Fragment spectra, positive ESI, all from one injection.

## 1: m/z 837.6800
837.6810:100[C47H95N2NaO6P+ precursor] 778.6076:21[C44H86NNaO6P+ loss of C3H9N] 654.6158:11
Annotation: Probably SM 42:1;O2, C47H95N2O6P, as [M+Na]+. Eluted at 8.2 min.

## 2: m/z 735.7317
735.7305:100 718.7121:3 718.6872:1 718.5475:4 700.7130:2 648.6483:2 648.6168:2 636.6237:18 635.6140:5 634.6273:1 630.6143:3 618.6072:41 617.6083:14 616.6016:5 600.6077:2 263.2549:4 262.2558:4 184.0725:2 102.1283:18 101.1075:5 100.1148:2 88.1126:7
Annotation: Small ions: 102.1283 C6H16N+, 101.1075 C5H13N2+, 88.1126 C5H14N+. Tentative formulas, best first: C47H95N2O3+ (score 0.12, explains 55%). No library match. Eluted at 8.3 min.

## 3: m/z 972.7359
972.7324:100[C54H102NO13+ precursor] 954.7206:83[C54H100NO12+ loss of H2O] 912.6512:4 810.6807:3 792.6402:2 648.6335:17[C42H82NO3+] 630.6152:75 612.6135:9 264.2676:15[C18H34N+]
Annotation: Tentatively the lipid Hex2Cer 42:2;O2 (C54H101NO13, [M+H]+). Eluted at 7.6 min.

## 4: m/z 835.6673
835.6637:100[C47H93N2NaO6P+ precursor] 776.5919:21[C44H84NNaO6P+ loss of C3H9N] 652.5987:11
Annotation: [M+Na]+ of SM 42:2;O2, C47H93N2O6P. Eluted at 7.7 min.

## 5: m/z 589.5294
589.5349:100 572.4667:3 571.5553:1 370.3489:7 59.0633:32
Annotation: Composition C37H69N2O3+; not identified further. Another ion of the same compound would help confirm this. Eluted at 8.2 min.

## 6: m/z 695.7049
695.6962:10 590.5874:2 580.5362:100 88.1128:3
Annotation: Likely inorganic or metal-containing ion. Eluted at 8.3 min.

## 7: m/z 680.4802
680.4792:15[C42H67NO4P+ precursor] 663.4512:100[C42H64O4P+ loss of NH3] 607.3904:38[C38H56O4P+ loss of C4H11N] 551.3280:26[C34H48O4P+] 495.2657:18[C30H40O4P+] 439.2031:5[C26H32O4P+]
Annotation: [M+NH4]+ of C42H63O4P, probably Tris(2,4-di-tert-butylphenyl)phosphate, CC(C)(C)c1ccc(OP(=O)(Oc2ccc(C(C)(C)C)cc2C(C)(C)C)Oc2ccc(C(C)(C)C)cc2C(C)(C)C)c(C(C)(C)C)c1. Eluted at 7.6 min.
Possible structures for C42H63O4P [M+NH4]+ (probability): Tris(2,4-di-tert-butylphenyl)phosphate, CC(C)(C)c1ccc(OP(=O)(Oc2ccc(C(C)(C)C)cc2C(C)(C)C)Oc2ccc(C(C)(C)C)cc2C(C)(C)C)c(C(C)(C)C)c1 0.73 | tris(3,5-ditert-butylphenyl) phosphate, CC(C)(C)c1cc(OP(=O)(Oc2cc(C(C)(C)C)cc(C(C)(C)C)c2)Oc2cc(C(C)(C)C)cc(C(C)(C)C)c2)cc(C(C)(C)C)c1 0.04 | not listed 0.23

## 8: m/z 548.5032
548.5039:74[C35H66NO3+ precursor] 531.4731:17 475.4147:100[C31H55O3+ loss of C4H11N] 419.3530:86[C27H47O3+] 219.1746:3 205.1217:4[C13H17O2+] 167.0707:25[C9H11O3+] 163.1115:7[C11H15O+] 149.0595:42[C9H9O2+] 107.0498:18[C7H7O+]
Annotation: Likely Irganox 1076, CCCCCCCCCCCCCCCCCCOC(=O)CCc1cc(C(C)(C)C)c(O)c(C(C)(C)C)c1 or a close isomer (C35H62O3, [M+NH4]+). Eluted at 8.1 min.
Possible structures for C35H62O3 [M+NH4]+ (probability): Irganox 1076, CCCCCCCCCCCCCCCCCCOC(=O)CCc1cc(C(C)(C)C)c(O)c(C(C)(C)C)c1 0.39 | octadecyl 3-(2,3-ditert-butyl-4-hydroxyphenyl)propanoate, CCCCCCCCCCCCCCCCCCOC(=O)CCc1ccc(O)c(C(C)(C)C)c1C(C)(C)C 0.03 | not listed 0.58

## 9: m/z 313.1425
313.1394:39 239.0661:6 212.1236:4 205.0861:30[C12H13O3+] 181.0113:4 149.0235:100[C8H5O3+] 91.0556:73 59.0616:3
Annotation: Likely Benzyl butyl phthalate, CCCCOC(=O)c1ccccc1C(=O)OCc1ccccc1 or a close isomer (C19H20O4, [M+H]+). A better scan would help confirm this. Eluted at 7.7 min.
Possible structures for C19H20O4 [M+H]+ (probability): Benzyl butyl phthalate, CCCCOC(=O)c1ccccc1C(=O)OCc1ccccc1 0.79 | not listed 0.21

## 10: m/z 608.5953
608.5974:28[C39H78NO3+ precursor] 590.5854:100[C39H76NO2+ loss of H2O] 572.5775:10[C39H74NO+ loss of 2 H2O] 560.5739:3 354.3747:2 254.2479:5[C16H32NO+] 250.2539:4[C17H32N+] 236.2369:38[C16H30N+] 224.2339:3
Annotation: Tentatively the lipid Cer 39:1;O2 (C39H77NO3, [M+H]+). Eluted at 8.2 min.

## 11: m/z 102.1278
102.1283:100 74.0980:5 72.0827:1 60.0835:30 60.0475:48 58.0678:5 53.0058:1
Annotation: Ion formula probably C6H16N+. Eluted at 7.7 min.

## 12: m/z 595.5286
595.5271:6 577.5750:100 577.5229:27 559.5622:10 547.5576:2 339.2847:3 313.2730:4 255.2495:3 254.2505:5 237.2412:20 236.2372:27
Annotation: Ion formula probably C37H71O5+. Much of the strong signal is not assigned to this ion. Eluted at 8.0 min.

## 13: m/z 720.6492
720.6497:100[C45H86NO5+ precursor] 660.4954:3 603.5882:3[C44H75+] 579.5347:5[C37H71O4+] 322.2153:1 321.2106:2 100.1131:42[C6H14N+] 83.0871:2
Annotation: Ion formula probably C45H86NO5+. Eluted at 8.0 min.
Possible structures for C45H85NO5 [M+H]+ (probability): CCCCCCCCC=CCCCCCCCC(=O)OCC(COCCN(CC)CC)OC(=O)CCCCCCCC=CCCCCCCCC 0.25 | not listed 0.75

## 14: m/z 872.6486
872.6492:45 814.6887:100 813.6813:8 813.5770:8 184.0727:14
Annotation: Composition C50H92NNaO7P+; not identified further. Much of the strong signal is not assigned to this ion. Eluted at 7.8 min.

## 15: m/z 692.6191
692.6208:100[C43H82NO5+ precursor] 675.6195:1 674.6539:5 674.6006:2 632.4689:4 632.4476:2 627.3083:1 607.3853:4 577.5111:2[C36H67NO4+•] 575.5781:1 495.2816:1 495.2555:1 309.2867:1 100.1122:20[C6H14N+] 83.0856:1[C6H11+]
Annotation: Ion formula probably C43H82NO5+. Eluted at 7.6 min.
Possible structures for C43H81NO5 [M+H]+ (probability): CCCCCCCC(=CC(=O)OCCCCCCN(CCCO)CCCCCCOC(=O)C=C(CCCC)CCCCCCC)CCCC 0.08 | CCCCCCCCC(=CC(=O)OCCCCCCN(CCCO)CCCCCCOC(=O)C=C(CCC)CCCCCCCC)CCC 0.05 | CCCCCC=CCCCCCCCC(=O)OCCCCCCCCCCCCCC(=O)NC(CO)C(O)C=CCCCCCCCCC 0.04 | not listed 0.83

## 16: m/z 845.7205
845.7164:18[C48H97N2O9+ precursor] 787.6674:100[C46H91O9+ loss of C2H6N2] 184.0736:17[C9H12O4+•]
Annotation: Ion formula probably C48H97N2O9+. Another ion of the same compound would help confirm this. Eluted at 7.7 min.

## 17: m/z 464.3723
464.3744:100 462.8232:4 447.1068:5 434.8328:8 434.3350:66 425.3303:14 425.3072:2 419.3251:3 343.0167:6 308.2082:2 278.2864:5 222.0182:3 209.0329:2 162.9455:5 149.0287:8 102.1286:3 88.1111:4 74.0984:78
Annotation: Ion formula probably C28H50NO4+. A better scan would help confirm this. Eluted at 8.3 min.

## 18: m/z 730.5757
730.5756:100[C41H81NO7P+ precursor] 712.5515:2 589.5536:13[C39H73O3+] 462.2971:3[C23H45NO6P+] 392.2923:27[C20H43NO4P+] 367.3170:1 339.2894:45[C21H39O3+] 307.3009:2 294.3150:1
Annotation: Tentatively the lipid PE O-36:2 (C41H80NO7P, [M+H]+). Eluted at 7.7 min.

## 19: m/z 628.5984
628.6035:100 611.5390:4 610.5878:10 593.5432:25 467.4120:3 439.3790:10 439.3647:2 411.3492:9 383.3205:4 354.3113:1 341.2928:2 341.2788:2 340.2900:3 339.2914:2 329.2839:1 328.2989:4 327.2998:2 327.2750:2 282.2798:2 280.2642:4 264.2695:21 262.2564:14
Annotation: Ion formula probably C42H78NO2+. A better scan would help confirm this. Eluted at 8.1 min.

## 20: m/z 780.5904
780.5875:100[C45H83NO7P+ precursor] 762.5792:2 639.5683:12[C43H75O3+] 512.3120:3[C27H47NO6P+] 392.2914:16[C20H43NO4P+] 389.3045:40[C25H41O3+] 307.2991:1 294.3136:1
Annotation: Tentatively the lipid PE O-40:5 (C45H82NO7P, [M+H]+). Eluted at 7.6 min.

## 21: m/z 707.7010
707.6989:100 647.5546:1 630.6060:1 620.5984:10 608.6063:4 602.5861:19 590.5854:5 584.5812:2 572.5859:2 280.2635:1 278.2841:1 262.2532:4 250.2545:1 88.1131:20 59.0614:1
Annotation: Small ions: 88.1131 C5H14N+. Tentative formulas, best first: C45H91N2O3+ (score 0.14, explains 58%). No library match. Eluted at 8.1 min.

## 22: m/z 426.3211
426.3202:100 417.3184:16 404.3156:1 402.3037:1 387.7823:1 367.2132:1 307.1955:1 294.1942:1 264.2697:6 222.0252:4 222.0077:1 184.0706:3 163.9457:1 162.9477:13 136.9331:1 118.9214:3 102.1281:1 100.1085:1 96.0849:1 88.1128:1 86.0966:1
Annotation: Losses from the precursor: C6H10O5 to 264.2697. Small ions: 102.1281 C6H16N+, 86.0966 C5H12N+. No confident formula. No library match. Eluted at 7.6 min.

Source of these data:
Sample origin: Homo sapiens
Material: plasma
Treatment: rest
Method: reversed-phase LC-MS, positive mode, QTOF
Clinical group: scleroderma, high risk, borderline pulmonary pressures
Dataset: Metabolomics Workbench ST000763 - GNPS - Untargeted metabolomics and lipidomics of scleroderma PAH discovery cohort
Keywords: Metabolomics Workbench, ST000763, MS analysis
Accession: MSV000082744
